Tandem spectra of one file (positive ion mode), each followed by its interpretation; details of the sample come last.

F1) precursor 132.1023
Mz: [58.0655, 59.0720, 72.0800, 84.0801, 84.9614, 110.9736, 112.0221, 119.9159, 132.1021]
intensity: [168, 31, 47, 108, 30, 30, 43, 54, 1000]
ann: ["C3H8N+ loss of C3H6O2", null, "C4H10N+ loss of C2H4O2", "C5H10N+ loss of CH4O2", null, null, null, null, "C6H14NO2+ precursor"]
Best ion formula, uncertain: C6H14NO2+. Elutes at 14 s.
Structure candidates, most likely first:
  (2-methoxy-2-oxoethyl)-trimethylazanium, COC(=O)C[N+](C)(C)C as [M]+, p=8%
  (3-hydroxy-2-oxopropyl)-trimethylazanium, C[N+](C)(C)CC(=O)CO as [M]+, p=4%
  Alanine betaine, CC(C(=O)[O-])[N+](C)(C)C as [M+H]+, p=3%
  something else, p=85%

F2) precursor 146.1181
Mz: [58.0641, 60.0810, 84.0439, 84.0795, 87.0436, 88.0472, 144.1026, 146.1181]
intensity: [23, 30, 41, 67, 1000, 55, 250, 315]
ann: [null, null, "C4H6NO+ loss of C3H10O", null, "C4H7O2+ loss of C3H9N", null, null, "C7H16NO2+ precursor"]
Tentatively Acetylcholine, CC(=O)OCC[N+](C)(C)C (C7H16NO2, [M]+). Elutes at 15 s.
Structure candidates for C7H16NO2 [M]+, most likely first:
  Acetylcholine, CC(=O)OCC[N+](C)(C)C, p=57%
  Deoxycarnitine, C[N+](C)(C)CCCC(=O)O, p=9%
  something else, p=34%

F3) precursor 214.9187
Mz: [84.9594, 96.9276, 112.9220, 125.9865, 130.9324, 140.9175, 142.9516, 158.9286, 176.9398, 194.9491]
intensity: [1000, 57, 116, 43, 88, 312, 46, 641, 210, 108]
Reads as inorganic or metal-containing ion. Elutes at 13 s.

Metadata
Organism or sample type: Acinonyx jubatus
MS platform: maXis
Preparation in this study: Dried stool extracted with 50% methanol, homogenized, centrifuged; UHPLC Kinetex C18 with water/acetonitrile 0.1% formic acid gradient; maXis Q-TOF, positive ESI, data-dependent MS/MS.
Health: healthy
Material: feces
Study: SEED - Cheetah diet / liver necrosis study
